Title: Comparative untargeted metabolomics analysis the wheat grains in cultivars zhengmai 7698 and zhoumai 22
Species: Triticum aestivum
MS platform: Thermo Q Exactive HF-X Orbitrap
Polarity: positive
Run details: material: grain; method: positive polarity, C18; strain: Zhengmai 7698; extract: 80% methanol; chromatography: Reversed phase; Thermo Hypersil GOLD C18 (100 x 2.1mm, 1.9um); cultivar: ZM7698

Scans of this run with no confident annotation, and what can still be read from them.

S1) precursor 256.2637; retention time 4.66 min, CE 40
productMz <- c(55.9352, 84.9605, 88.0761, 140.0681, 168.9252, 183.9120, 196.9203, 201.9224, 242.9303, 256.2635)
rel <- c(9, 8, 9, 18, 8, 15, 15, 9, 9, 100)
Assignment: Likely formula C16H33NO ([M+H]+, ion C16H34NO+). The spectrum may be mixed.

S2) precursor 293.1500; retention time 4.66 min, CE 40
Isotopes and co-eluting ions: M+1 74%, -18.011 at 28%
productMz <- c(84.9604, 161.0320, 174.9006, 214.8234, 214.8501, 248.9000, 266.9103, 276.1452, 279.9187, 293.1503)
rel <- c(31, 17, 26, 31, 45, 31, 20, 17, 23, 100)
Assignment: Unassigned.

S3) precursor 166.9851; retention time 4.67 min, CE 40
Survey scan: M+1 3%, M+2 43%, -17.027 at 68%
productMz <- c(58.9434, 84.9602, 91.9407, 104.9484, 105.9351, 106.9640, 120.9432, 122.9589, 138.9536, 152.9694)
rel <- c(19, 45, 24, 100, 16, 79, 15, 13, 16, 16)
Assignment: Reads as inorganic or metal-containing ion.

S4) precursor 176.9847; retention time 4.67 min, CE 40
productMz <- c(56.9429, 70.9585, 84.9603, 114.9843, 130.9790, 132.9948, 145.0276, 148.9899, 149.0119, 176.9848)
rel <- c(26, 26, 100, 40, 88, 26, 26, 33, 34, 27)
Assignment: Neutral losses: CO to 148.9899, CH2O2 to 130.9790. The spectrum may be mixed.

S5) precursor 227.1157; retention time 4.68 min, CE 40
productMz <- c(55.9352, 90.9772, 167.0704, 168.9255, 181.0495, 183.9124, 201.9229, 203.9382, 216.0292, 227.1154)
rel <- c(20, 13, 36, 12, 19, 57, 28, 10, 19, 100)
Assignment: Composition C12H16N2NaO+; not identified further. This ion alone may not settle the call. The spectrum may be mixed.

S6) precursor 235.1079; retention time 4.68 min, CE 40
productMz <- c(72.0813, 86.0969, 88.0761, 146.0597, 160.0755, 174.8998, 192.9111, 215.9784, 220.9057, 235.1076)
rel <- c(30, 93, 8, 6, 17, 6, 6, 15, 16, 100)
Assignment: Ion formula probably C12H15N2O3+. The call may need more than this one scan. The spectrum may be mixed.

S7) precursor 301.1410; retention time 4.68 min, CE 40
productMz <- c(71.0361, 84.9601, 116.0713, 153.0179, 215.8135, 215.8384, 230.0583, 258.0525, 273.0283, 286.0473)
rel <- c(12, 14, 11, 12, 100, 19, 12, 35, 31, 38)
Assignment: Composition C16H22NaO4+; not identified further. This ion alone may not settle the call. The spectrum may be mixed.

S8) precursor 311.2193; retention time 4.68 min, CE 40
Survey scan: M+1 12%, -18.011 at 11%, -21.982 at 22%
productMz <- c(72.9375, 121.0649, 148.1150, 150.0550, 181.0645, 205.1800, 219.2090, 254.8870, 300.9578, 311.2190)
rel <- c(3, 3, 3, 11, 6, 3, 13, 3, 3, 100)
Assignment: Ion formula probably C16H32NaO4+. This ion alone may not settle the call.

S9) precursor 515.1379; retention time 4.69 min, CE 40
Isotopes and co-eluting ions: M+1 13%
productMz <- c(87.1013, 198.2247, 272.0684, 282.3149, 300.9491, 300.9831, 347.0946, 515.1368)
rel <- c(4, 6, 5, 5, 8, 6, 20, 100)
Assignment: Ion formula probably C20H28NaO14+. A better scan would help confirm this.
Peak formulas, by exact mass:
m/z 272.0684 C15H12O5+•
m/z 347.0946 C12H20NaO10+ (loss of C8H8O4)
m/z 515.1368 C20H28NaO14+ precursor

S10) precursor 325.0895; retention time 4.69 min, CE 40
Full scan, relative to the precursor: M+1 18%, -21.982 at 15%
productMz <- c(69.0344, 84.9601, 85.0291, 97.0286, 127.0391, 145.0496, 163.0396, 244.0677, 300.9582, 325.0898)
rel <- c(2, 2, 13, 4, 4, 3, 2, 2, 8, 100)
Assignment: Ion formula probably C13H18NaO8+.
Peak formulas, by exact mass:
m/z 69.0344 C4H5O+
m/z 85.0291 C4H5O2+
m/z 97.0286 C5H5O2+
m/z 127.0391 C6H7O3+ (loss of C7H11NaO5)
m/z 145.0496 C6H9O4+ (loss of C7H9NaO4)
m/z 163.0396 C9H7O3+ (loss of C4H11NaO5)
m/z 325.0898 C13H18NaO8+ precursor

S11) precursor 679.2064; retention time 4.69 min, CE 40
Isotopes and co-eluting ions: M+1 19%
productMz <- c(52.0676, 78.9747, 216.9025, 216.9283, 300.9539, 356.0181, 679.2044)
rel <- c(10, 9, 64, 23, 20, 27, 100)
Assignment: Composition C26H40NaO19+; not identified further. A better scan would help confirm this.

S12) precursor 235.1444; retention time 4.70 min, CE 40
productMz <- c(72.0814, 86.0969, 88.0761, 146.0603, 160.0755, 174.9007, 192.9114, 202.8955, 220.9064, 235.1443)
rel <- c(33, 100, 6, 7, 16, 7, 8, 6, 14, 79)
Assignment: Tentatively CC(O)CNCCc1c[nH]c2ccc(O)cc12 or a related isomer (C13H18N2O2, [M+H]+). A better scan would help confirm this. The spectrum may be mixed.
Peak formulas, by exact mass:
m/z 72.0814 C4H10N+ (loss of C9H9NO2)
m/z 86.0969 C5H12N+ (loss of C8H7NO2)
m/z 88.0761 C4H10NO+ (loss of C9H9NO)
m/z 146.0603 C9H8NO+ (loss of C4H11NO)
m/z 160.0755 C10H10NO+ (loss of C3H9NO)
m/z 235.1443 C13H19N2O2+ precursor
Possible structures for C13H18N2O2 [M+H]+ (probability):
CC(O)CNCCc1c[nH]c2ccc(O)cc12 9%
CC(CO)NCCc1c[nH]c2ccc(O)cc12 9%
not listed 82%

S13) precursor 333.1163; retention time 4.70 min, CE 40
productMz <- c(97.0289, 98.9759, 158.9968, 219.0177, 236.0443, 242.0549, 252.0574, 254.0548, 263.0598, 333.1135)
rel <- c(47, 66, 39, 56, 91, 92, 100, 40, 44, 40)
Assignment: Low-mass fragments fit 97.0289 C5H5O2+. The spectrum may be mixed.

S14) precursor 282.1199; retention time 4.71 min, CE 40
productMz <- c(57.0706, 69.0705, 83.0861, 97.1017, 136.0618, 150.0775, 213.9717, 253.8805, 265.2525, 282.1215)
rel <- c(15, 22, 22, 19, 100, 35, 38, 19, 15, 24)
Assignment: Ion formula probably C11H16N5O4+. The spectrum may be mixed.
Peak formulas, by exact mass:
m/z 57.0706 C4H9+
m/z 69.0705 C5H9+
m/z 83.0861 C6H11+ (loss of C5H5N5O4)
m/z 97.1017 C7H13+ (loss of C4H3N5O4)
m/z 136.0618 C5H6N5+ (loss of C6H10O4)
m/z 150.0775 C6H8N5+ (loss of C5H8O4)
m/z 282.1215 C11H16N5O4+ precursor

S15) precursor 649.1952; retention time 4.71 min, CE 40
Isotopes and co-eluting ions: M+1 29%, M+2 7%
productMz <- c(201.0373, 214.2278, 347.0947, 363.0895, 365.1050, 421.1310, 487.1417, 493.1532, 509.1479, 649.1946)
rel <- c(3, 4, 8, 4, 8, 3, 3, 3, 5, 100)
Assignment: Tentatively COc1cc(OC2OC(COC3OC(COC4OC(CO)C(O)C(O)C4O)C(O)C(O)C3O)C(O)C(O)C2O)ccc1O or a related isomer (C25H38O18, [M+Na]+).
Peak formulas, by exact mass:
m/z 201.0373 C6H10NaO6+
m/z 347.0947 C12H20NaO10+
m/z 363.0895 C12H20NaO11+
m/z 365.1050 C12H22NaO11+
m/z 421.1310 C15H26NaO12+
m/z 487.1417 C19H28NaO13+ (loss of C6H10O5)
m/z 493.1532 C18H30NaO14+ (loss of C7H8O4)
m/z 509.1479 C18H30NaO15+ (loss of C7H8O3)
m/z 649.1946 C25H38NaO18+ precursor
